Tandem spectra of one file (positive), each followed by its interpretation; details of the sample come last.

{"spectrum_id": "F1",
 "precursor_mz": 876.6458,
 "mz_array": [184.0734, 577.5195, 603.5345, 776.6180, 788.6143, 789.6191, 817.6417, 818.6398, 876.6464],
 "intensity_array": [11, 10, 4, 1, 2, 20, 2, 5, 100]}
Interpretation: Best ion formula, uncertain: C51H91NO8P+. RT 438 s.
Assigned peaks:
- m/z 184.0734 C5H15NO4P+
- m/z 577.5195 C37H69O4+
- m/z 603.5345 C39H71O4+
- m/z 818.6398 C49H89NO6P+ loss of C2H2O2
- m/z 876.6464 C51H91NO8P+ precursor

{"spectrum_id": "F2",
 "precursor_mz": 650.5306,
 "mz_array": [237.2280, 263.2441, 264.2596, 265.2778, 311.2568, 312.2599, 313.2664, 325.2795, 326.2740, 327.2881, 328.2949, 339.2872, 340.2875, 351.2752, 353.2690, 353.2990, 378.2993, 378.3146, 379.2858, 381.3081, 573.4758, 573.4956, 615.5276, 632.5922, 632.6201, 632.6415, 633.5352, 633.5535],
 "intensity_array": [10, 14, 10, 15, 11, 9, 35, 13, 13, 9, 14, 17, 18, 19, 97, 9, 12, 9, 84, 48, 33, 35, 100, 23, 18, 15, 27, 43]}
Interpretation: Best ion formula, uncertain: C39H72NO6+. A better scan would help confirm this. RT 459 s.

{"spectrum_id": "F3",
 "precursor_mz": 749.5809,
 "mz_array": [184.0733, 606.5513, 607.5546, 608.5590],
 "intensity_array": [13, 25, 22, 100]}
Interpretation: Candidate ion formulas, none certain: C40H82N2O8P+ (100% of fragment height). RT 445 s.

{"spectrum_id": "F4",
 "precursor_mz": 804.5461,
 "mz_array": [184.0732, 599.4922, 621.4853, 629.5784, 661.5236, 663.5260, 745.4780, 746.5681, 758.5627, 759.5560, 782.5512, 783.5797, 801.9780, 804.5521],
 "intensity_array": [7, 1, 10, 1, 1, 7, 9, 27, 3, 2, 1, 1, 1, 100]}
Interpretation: Best ion formula, uncertain: C46H79NO8P+. Class: Glycerophospholipids. RT 374 s.
Assigned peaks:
- m/z 184.0732 C5H15NO4P+
- m/z 745.4780 C43H70O8P+ loss of C3H9N
- m/z 804.5521 C46H79NO8P+ precursor

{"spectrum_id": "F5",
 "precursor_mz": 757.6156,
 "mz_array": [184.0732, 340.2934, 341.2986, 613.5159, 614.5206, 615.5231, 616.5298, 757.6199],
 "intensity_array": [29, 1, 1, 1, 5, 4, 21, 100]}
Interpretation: Likely the lipid SM 38:2;O2 (C43H85N2O6P, [M+H]+). A better scan would help confirm this. RT 396 s.
Assigned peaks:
- m/z 184.0732 C5H15NO4P+
- m/z 757.6199 C43H86N2O6P+ precursor

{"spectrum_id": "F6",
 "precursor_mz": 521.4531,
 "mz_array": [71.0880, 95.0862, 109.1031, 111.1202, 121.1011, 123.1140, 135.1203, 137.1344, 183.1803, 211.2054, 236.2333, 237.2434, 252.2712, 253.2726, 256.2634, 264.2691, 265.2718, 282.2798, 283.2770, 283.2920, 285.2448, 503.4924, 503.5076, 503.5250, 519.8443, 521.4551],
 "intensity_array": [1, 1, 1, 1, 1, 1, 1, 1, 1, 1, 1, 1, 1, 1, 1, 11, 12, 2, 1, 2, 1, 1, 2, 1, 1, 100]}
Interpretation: By mass alone: 121.1011 C9H13+, 95.0862 C7H11+. RT 413 s.

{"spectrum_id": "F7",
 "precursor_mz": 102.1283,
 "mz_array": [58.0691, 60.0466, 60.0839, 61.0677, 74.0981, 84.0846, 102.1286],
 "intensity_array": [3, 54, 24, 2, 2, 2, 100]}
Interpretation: Best ion formula, uncertain: C6H16N+. RT 466 s.

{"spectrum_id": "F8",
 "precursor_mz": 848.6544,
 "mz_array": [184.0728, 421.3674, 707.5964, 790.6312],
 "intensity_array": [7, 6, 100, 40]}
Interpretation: Tentatively the lipid HexCer 42:2;O3 (C48H91NO9, [M+Na]+). This ion alone may not settle the call. RT 458 s.

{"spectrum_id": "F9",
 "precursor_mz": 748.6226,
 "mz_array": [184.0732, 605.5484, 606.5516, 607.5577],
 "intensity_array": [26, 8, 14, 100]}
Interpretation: Likely formula C42H86NO7P ([M+H]+, ion C42H87NO7P+). Class: Glycerophospholipids. RT 450 s.
Assigned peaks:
- m/z 184.0732 C5H15NO4P+
- m/z 605.5484 C39H73O4+

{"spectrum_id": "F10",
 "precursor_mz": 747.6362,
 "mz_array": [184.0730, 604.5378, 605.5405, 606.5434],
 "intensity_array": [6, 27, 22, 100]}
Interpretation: Candidate ion formulas, none certain: C42H88N2O6P+ (100% of fragment height). RT 416 s.

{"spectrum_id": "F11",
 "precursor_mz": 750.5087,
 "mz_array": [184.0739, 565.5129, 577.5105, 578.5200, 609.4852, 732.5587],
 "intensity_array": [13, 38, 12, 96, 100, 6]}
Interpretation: Ion formula C42H73NO8P+; adduct and structure open. RT 357 s.

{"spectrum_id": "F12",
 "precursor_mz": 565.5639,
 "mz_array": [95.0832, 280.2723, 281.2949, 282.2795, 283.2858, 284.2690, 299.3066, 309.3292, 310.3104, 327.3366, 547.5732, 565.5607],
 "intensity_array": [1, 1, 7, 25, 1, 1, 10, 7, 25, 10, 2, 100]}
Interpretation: Candidate ion formulas, none certain: C36H73N2O2+ (73% of fragment height). RT 464 s.

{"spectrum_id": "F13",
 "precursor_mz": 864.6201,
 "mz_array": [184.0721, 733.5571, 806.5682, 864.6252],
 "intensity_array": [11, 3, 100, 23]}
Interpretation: Best ion formula, uncertain: C46H88NO13+. The selected precursor is its M+2 isotope peak. RT 361 s.

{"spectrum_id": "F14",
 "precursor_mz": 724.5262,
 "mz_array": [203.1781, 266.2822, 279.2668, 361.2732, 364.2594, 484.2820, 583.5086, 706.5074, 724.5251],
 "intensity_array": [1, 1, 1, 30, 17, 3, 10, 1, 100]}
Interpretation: Tentatively the lipid PE O-36:5 (C41H74NO7P, [M+H]+). RT 403 s.
Assigned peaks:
- m/z 361.2732 C23H37O3+
- m/z 364.2594 C18H39NO4P+
- m/z 484.2820 C25H43NO6P+
- m/z 583.5086 C39H67O3+
- m/z 724.5251 C41H75NO7P+ precursor

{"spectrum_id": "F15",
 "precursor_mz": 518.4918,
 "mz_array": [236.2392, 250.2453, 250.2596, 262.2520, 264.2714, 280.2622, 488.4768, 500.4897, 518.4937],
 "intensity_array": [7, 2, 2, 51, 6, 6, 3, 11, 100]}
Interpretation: Tentatively the lipid Cer 34:2;O2 (C34H65NO3, [M+H-H2O]+). This ion alone may not settle the call. RT 382 s.
Assigned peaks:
- m/z 262.2520 C18H32N+
- m/z 280.2622 C18H34NO+
- m/z 518.4937 C34H64NO2+ precursor

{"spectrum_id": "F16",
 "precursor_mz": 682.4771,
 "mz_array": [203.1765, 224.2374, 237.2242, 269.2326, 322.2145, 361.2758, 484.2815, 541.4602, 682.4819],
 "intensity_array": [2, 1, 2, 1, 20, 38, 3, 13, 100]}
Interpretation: Best ion formula, uncertain: C38H69NO7P+. RT 342 s.
Assigned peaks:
- m/z 322.2145 C15H33NO4P+
- m/z 361.2758 C23H37O3+
- m/z 484.2815 C25H43NO6P+
- m/z 541.4602 C36H61O3+
- m/z 682.4819 C38H69NO7P+ precursor

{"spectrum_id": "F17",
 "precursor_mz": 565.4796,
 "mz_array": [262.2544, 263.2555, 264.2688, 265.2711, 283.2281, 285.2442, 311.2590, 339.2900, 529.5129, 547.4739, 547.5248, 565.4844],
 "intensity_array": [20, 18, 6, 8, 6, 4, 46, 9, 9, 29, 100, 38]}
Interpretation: Best ion formula, uncertain: C35H65O5+. Some main peaks are unassigned, so the spectrum may be mixed. RT 421 s.

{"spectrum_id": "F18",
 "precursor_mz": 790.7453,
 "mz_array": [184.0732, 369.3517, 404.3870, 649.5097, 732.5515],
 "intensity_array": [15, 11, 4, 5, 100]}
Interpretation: Best ion formula, uncertain: C54H96NO2+. Some main peaks are unassigned, so the spectrum may be mixed. RT 361 s.

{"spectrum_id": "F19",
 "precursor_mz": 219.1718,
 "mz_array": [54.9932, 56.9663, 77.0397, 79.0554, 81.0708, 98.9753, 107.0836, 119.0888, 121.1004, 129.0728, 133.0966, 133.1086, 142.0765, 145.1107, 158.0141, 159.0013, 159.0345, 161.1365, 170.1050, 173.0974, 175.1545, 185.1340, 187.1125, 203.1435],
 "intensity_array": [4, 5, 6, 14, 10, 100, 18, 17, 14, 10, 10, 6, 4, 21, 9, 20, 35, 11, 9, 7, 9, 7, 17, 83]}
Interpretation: By mass alone: 133.0966 C5H13N2O2+, 121.1004 C9H13+, 81.0708 C6H9+. RT 342 s.

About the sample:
Species: Homo sapiens
Study design: Lipidomics of HuH-7_Lok liver cell lines with stable overexpression or shRNA knockdown of NAFLD-associated genes such as PNPLA3, GCKR, PPP1R3B and TM6SF2. All cells were loaded with oleate-BSA before collection. The design compares modified lines with vector or non-targeting controls.
This injection: strain: HuH-7_Lok; treatment: BSA-oleate; genotype: PNPLA3 knockdown (shRNA); medium: delipidated serum DMEM; dose: 200 µM oleate for 24 h; material: HuH-7_Lok liver cell line cells
Project: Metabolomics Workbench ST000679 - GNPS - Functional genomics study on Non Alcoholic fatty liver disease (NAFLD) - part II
